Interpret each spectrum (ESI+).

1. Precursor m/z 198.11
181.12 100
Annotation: Ion formula probably C10H16NO3+. This spectrum alone may not be enough to confirm it. The spectrum may be mixed. Retention time: 826 s. Collision energy 35.

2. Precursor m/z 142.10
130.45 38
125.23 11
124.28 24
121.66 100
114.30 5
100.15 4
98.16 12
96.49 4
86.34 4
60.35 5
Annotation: Ion formula probably C6H12N3O+. This spectrum alone may not be enough to confirm it. Retention time: 856 s. Collision energy 35.

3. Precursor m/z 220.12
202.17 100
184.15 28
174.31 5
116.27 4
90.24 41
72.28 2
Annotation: Ion formula probably C9H18NO5+. This spectrum alone may not be enough to confirm it. Retention time: 900 s. Collision energy 35.

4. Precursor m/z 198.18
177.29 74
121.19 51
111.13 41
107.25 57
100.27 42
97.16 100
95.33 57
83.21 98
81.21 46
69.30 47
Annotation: Ion formula probably C12H24NO+. This spectrum alone may not be enough to confirm it. Retention time: 919 s. Collision energy 35.

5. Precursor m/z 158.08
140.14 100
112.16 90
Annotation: Ion formula probably C7H12NO3+. This spectrum alone may not be enough to confirm it. Retention time: 921 s. Collision energy 35.

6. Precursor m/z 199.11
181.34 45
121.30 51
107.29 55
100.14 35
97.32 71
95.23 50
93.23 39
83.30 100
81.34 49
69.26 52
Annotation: Ion formula probably C9H15N2O3+. This spectrum alone may not be enough to confirm it. Retention time: 939 s. Collision energy 35.

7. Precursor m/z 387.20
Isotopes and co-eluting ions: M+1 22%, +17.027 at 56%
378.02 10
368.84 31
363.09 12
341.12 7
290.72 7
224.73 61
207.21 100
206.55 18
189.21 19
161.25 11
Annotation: Ion formula probably C19H31O8+. This spectrum alone may not be enough to confirm it. Retention time: 1168 s. Collision energy 35.

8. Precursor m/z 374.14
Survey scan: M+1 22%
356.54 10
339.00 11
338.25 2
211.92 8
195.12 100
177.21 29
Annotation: Ion formula probably C16H24NO9+. This spectrum alone may not be enough to confirm it. Confidence 0.58. Retention time: 1176 s. Collision energy 35.
Candidates for C16H20O9 [M+NH4]+, with the chance of each: O=C(O)CC(=O)OCC1OC(OCc2ccccc2)C(O)C(O)C1O: 26% | not listed: 74%

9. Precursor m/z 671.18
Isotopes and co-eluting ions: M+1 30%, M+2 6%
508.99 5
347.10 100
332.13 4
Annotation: Ion formula probably C29H35O18+. This spectrum alone may not be enough to confirm it. Retention time: 1282 s. Collision energy 35.

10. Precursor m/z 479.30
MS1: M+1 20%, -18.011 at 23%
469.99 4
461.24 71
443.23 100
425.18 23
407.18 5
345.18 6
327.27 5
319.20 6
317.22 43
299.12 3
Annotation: Ion formula probably C27H43O7+. This spectrum alone may not be enough to confirm it. Retention time: 1313 s. Collision energy 35.

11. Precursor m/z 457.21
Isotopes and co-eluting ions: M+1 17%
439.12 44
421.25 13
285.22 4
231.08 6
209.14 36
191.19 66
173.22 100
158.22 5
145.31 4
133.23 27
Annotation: Ion formula probably C22H33O10+. This spectrum alone may not be enough to confirm it. Retention time: 1344 s. Collision energy 35.

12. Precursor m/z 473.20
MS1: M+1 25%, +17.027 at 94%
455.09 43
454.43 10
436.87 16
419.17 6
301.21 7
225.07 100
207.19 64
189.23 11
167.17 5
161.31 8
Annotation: Ion formula probably C22H33O11+. This spectrum alone may not be enough to confirm it. Retention time: 1393 s. Collision energy 35.

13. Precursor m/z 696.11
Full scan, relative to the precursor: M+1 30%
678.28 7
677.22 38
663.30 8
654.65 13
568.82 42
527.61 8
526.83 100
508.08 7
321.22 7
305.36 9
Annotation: Likely multiply charged ion. This ion alone may not settle the call. Confidence 0.90. Retention time: 1435 s. Collision energy 35.

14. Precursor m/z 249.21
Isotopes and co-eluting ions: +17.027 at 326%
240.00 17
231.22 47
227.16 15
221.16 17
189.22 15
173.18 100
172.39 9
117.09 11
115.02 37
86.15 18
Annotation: Ion formula probably C13H29O4+. This spectrum alone may not be enough to confirm it. Retention time: 1545 s. Collision energy 35.

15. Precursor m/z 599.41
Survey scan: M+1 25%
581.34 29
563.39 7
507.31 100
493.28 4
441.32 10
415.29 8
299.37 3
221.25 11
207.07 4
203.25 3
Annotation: Ion formula probably C40H55O4+. This spectrum alone may not be enough to confirm it. Retention time: 2280 s. Collision energy 35.

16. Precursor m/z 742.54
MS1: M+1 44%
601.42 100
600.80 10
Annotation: Ion formula probably C41H77NO8P+. This spectrum alone may not be enough to confirm it. Confidence 0.83. Retention time: 2397 s. Collision energy 35.

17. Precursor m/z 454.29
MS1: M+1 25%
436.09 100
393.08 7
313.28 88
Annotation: Ion formula probably C21H45NO7P+. This spectrum alone may not be enough to confirm it. Retention time: 2504 s. Collision energy 35.

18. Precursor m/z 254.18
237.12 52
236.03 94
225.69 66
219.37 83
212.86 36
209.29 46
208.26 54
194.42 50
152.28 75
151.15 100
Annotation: Ion formula probably C14H24NO3+. This spectrum alone may not be enough to confirm it. Retention time: 2516 s. Collision energy 35.

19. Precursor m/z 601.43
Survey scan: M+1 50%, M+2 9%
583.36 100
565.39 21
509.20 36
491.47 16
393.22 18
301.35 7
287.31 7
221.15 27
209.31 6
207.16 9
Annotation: Ion formula probably C40H57O4+. This spectrum alone may not be enough to confirm it. Retention time: 2811 s. Collision energy 35.

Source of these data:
Species named by the depositors: Spinacia oleracea
Instrument: LTQ-FT (Thermo Fisher Scientific)
Sample metadata: cultivar: Nihon; tissue: leaf; organism: Spinacia oleracea
Title: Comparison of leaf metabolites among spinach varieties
